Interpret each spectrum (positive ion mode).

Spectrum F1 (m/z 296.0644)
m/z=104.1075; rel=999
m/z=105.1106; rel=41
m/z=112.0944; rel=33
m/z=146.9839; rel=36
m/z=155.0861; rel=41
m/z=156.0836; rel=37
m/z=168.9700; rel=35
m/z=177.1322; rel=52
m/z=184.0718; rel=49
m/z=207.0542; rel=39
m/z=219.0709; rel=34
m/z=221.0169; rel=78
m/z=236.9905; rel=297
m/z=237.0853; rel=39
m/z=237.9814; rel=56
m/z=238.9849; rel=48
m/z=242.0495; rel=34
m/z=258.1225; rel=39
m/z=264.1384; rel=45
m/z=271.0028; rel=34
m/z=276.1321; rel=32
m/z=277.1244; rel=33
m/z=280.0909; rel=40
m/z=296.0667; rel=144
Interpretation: [M+K]+ of C8H20NO6P, probably Glycero-3-phosphocholine, C[N+](C)(C)CCOP(=O)([O-])OCC(O)CO. This scan alone may not settle the call. Confidence 0.89. RT 16 s.
Peaks: 296.0667: C8H20KNO6P+ (precursor); 236.9905: C5H11KO6P+ (*CCOP(=O)([O-])OCC(O)CO); 104.1075: C5H14NO+ choline
Candidates for C8H20NO6P [M+K]+, with the chance of each: Glycero-3-phosphocholine, C[N+](C)(C)CCOP(=O)([O-])OCC(O)CO (89%); other (11%)

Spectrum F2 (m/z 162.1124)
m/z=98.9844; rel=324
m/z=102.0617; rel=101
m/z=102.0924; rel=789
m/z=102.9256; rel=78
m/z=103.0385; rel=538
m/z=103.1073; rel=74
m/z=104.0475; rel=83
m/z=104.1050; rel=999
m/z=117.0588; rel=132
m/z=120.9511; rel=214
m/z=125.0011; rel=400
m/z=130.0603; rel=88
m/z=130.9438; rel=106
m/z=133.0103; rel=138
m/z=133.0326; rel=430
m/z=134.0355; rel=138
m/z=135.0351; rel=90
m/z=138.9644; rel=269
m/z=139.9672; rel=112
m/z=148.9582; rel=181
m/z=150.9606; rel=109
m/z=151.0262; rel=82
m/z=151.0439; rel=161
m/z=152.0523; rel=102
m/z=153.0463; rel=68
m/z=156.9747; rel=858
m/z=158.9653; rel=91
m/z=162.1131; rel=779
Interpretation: Best ion formula, uncertain: C7H16NO3+. Some main peaks are unassigned, so the spectrum may be mixed. RT 16 s.

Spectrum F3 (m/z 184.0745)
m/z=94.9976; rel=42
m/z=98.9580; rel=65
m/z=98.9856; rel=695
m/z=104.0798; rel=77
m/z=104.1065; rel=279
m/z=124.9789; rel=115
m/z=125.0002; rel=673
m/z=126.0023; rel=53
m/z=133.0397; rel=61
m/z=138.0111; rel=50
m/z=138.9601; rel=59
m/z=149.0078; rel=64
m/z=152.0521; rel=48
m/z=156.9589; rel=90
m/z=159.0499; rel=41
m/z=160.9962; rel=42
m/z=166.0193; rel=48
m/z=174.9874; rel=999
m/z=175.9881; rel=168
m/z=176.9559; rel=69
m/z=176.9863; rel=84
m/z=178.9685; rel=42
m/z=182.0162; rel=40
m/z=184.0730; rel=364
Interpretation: The ion is C5H15NO4P+. This scan alone may not settle the call. RT 19 s.

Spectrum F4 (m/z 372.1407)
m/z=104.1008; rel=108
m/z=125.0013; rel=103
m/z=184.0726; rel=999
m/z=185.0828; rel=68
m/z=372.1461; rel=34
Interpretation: Best ion formula, uncertain: C13H27NO9P+. Confidence 0.57. RT 24 s.

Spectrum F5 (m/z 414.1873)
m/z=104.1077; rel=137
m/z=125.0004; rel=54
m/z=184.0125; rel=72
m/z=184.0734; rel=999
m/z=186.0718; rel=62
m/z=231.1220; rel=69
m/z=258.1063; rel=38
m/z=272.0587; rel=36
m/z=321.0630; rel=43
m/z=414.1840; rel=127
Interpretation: A weak lead: LPC 8:1;O2, C16H32NO9P, [M+H]+. Confidence 0.80. RT 149 s.
Peaks: 414.1840: C16H33NO9P+ (precursor); 231.1220: C11H19O5+; 125.0004: C2H6O4P+; 104.1077: C5H14NO+

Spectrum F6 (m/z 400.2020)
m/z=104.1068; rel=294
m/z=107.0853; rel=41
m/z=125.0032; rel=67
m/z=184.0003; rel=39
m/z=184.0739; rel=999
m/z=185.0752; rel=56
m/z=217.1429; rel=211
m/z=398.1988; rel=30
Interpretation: Small ions: 104.1068 C5H14NO+. Formula candidates: C22H27FN3O3+ (86% of fragment height). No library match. RT 150 s.

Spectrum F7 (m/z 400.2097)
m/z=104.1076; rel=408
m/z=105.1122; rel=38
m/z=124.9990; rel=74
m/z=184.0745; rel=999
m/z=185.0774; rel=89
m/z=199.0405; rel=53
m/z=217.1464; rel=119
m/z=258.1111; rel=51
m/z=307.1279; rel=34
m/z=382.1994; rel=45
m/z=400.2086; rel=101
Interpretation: A weak lead: LPC 8:0;O, C16H34NO8P, [M+H]+. Confidence 0.60. RT 151 s.
Peaks: 400.2086: C16H35NO8P+ (precursor); 382.1994: C16H33NO7P+ loss of H2O; 258.1111: C8H21NO6P+; 124.9990: C2H6O4P+; 104.1076: C5H14NO+

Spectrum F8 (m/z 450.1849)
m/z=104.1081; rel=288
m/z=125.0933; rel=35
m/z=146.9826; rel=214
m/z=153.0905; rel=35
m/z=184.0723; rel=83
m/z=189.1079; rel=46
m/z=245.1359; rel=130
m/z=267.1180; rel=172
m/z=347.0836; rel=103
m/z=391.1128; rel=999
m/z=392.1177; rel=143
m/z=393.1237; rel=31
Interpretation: Likely the lipid LPC 9:1;O2 (C17H34NO9P, [M+Na]+). Confidence 0.88. RT 174 s.
Peaks: 391.1128: C14H25NaO9P+ loss of C3H9N; 347.0836: C12H21NaO8P+; 267.1180: C12H20NaO5+; 104.1081: C5H14NO+

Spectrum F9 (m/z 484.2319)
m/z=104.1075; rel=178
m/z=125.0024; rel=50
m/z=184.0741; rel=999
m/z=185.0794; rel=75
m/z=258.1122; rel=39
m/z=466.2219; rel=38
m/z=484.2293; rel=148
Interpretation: A weak lead: PC 12:1;O2, C20H38NO10P, [M+H]+. Confidence 0.62. RT 189 s.
Peaks: 484.2293: C20H39NO10P+ (precursor); 104.1075: C5H14NO+

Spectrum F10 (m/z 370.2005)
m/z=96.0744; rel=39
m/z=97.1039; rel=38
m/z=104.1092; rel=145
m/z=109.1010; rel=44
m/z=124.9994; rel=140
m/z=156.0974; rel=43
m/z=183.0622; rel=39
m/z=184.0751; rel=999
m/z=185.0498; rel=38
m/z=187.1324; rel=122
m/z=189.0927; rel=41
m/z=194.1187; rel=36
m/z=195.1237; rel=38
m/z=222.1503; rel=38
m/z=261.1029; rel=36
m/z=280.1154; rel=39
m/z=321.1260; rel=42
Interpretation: Likely the lipid LPC 7:0 (C15H32NO7P, [M+H]+). Confidence 0.78. RT 201 s.
Peaks: 187.1324: C10H19O3+; 124.9994: C2H6O4P+; 109.1010: C8H13+

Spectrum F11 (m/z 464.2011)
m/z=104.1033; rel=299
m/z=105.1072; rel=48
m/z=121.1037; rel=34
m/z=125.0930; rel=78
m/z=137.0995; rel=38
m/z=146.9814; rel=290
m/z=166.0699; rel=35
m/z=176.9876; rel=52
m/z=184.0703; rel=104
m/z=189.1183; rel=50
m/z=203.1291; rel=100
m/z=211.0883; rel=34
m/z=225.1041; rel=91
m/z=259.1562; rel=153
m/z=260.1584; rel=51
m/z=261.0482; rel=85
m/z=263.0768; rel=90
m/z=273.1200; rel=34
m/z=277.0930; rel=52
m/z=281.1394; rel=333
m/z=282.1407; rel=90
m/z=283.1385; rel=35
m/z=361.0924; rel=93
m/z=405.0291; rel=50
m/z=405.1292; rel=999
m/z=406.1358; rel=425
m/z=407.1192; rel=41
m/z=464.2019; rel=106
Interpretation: A weak lead: LPC 10:1;O2, C18H36NO9P, [M+Na]+. Confidence 0.85. RT 206 s.
Peaks: 464.2019: C18H36NNaO9P+ (precursor); 405.1292: C15H27NaO9P+ loss of C3H9N; 281.1394: C15H21O5+; 261.0482: C8H15NaO6P+; 203.1291: C10H19O4+; 146.9814: C2H5NaO4P+; 125.0930: C6H14NaO+

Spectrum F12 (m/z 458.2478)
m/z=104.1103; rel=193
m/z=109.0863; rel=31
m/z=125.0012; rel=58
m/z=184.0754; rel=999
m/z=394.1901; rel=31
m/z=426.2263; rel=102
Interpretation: Best ion formula, uncertain: C19H41NO9P+. Confidence 0.51. RT 209 s.
Peaks: 426.2263: C18H37NO8P+ loss of CH4O; 125.0012: C2H6O4P+

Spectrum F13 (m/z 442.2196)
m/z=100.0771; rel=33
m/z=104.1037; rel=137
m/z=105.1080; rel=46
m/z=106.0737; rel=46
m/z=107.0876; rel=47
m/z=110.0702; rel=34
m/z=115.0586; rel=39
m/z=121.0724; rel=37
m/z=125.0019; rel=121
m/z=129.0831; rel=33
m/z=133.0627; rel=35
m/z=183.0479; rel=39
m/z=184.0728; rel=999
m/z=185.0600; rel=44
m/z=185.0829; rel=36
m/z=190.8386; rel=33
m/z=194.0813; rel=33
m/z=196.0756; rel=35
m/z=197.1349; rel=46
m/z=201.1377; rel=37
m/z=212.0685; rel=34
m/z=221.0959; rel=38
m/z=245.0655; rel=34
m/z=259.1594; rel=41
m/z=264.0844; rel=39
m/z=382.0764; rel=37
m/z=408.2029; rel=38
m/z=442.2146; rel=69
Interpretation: Best ion formula, uncertain: C18H37NO9P+. Confidence 0.69. RT 210 s.
Peaks: 185.0600: C12H9O2+
Candidates for C18H36NO9P [M+H]+, with the chance of each: CC(=O)OC(COCCCCCCCC(=O)O)COP(=O)([O-])OCC[N+](C)(C)C (13%); other (87%)

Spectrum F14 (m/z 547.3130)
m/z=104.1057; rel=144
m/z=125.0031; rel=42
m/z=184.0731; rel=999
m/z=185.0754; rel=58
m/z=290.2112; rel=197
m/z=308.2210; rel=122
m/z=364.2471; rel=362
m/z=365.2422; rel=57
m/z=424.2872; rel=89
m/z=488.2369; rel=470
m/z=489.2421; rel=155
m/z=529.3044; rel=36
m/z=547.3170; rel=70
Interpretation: Neutral losses: C3H9N to 488.2369. Small ions: 104.1057 C5H14NO+. No formula scored well. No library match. RT 214 s.

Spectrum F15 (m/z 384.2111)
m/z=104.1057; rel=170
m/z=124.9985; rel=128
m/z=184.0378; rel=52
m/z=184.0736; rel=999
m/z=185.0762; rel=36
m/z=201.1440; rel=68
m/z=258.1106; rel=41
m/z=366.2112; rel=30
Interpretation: A weak lead: LPC 8:0, C16H34NO7P, [M+H]+. Confidence 0.57. RT 225 s.
Peaks: 258.1106: C8H21NO6P+; 124.9985: C2H6O4P+; 104.1057: C5H14NO+

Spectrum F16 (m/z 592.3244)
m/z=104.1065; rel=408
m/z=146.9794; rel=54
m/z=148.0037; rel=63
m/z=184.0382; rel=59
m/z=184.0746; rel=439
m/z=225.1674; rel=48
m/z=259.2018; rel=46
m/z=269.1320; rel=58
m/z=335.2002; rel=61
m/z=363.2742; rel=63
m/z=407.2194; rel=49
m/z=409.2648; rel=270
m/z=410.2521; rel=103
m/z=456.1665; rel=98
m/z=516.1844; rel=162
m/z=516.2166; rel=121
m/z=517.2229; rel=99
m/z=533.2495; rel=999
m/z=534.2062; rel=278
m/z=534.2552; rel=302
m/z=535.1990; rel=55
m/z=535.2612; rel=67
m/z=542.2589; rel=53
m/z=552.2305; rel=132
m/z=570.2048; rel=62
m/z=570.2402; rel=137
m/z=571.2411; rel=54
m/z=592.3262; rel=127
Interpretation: A weak lead: LPC 18:1;O3, C26H52NO10P, [M+Na]+. Another ion of the same compound would help confirm this. Confidence 0.82. RT 231 s.
Peaks: 592.3262: C26H52NNaO10P+ (precursor); 533.2495: C23H43NaO10P+ loss of C3H9N; 410.2521: C20H37NNaO6+; 363.2742: C19H39O6+; 335.2002: C16H32O5P+; 259.2018: C16H28NaO+; 104.1065: C5H14NO+

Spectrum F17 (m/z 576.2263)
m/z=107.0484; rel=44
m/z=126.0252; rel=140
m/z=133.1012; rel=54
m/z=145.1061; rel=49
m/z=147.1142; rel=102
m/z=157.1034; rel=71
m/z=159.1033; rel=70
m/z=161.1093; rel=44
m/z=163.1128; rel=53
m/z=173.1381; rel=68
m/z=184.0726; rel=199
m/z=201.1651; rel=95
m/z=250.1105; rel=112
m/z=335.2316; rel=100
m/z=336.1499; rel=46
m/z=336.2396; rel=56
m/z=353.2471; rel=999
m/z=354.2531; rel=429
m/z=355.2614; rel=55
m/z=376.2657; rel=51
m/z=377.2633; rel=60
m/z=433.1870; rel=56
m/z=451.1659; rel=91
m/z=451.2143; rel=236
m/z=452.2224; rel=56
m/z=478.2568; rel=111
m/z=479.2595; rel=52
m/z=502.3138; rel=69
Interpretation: Best ion formula, uncertain: C26H42NO9S2+. This scan alone may not settle the call. Confidence 0.81. RT 233 s.
Peaks: 355.2614: C24H35O2+; 336.1499: C14H26NO6S+; 250.1105: C10H20NO4S+; 163.1128: C11H15O+; 157.1034: C9H17S+; 133.1012: C10H13+; 107.0484: C7H7O+

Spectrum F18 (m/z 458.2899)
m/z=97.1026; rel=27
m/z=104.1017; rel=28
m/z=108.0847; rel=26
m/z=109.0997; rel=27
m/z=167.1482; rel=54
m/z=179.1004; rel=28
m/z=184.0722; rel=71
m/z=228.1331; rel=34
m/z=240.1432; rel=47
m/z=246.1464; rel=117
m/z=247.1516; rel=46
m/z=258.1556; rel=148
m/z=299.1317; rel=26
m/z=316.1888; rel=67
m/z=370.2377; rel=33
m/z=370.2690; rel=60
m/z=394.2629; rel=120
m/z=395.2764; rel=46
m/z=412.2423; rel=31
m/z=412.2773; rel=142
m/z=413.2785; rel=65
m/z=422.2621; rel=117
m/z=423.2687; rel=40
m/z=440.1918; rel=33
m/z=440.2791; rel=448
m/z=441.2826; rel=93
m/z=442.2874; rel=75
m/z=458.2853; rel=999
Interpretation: Best ion formula, uncertain: C27H40NO5+. This scan alone may not settle the call. RT 243 s.

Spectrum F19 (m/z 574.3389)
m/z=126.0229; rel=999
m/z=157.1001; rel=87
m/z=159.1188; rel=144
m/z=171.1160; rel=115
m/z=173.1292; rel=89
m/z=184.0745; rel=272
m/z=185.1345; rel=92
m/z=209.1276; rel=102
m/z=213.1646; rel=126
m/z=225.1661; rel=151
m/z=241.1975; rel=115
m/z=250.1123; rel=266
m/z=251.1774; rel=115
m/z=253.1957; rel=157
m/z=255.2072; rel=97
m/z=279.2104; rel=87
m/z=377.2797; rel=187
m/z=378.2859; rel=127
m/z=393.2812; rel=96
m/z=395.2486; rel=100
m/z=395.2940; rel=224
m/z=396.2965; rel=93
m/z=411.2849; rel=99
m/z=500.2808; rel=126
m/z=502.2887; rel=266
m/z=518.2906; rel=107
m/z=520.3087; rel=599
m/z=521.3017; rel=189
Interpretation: [M+H]+ of C29H51NO8S; a weak lead is CC(CCC(O)C(C)C(=O)NCCS(=O)(=O)O)C1CCC2C3C(O)CC4CC(O)CCC4(C)C3CC(O)C12C or something close to it. Confidence 0.58. RT 245 s.
Peaks: 520.3087: C29H46NO5S+ loss of 3 H2O; 411.2849: C27H39O3+; 378.2859: C19H40NO6+; 377.2797: C27H37O+; 279.2104: C21H27+; 251.1774: C19H23+; 250.1123: C10H20NO4S+; 241.1975: C15H29S+; 225.1661: C14H25S+; 213.1646: C16H21+; 185.1345: C11H21S+; 171.1160: C13H15+; 159.1188: C9H19S+; 157.1001: C12H13+; 126.0229: C2H8NO3S+

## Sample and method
Source given for the study: animalia
Mass spectrometer: maXis
Preparation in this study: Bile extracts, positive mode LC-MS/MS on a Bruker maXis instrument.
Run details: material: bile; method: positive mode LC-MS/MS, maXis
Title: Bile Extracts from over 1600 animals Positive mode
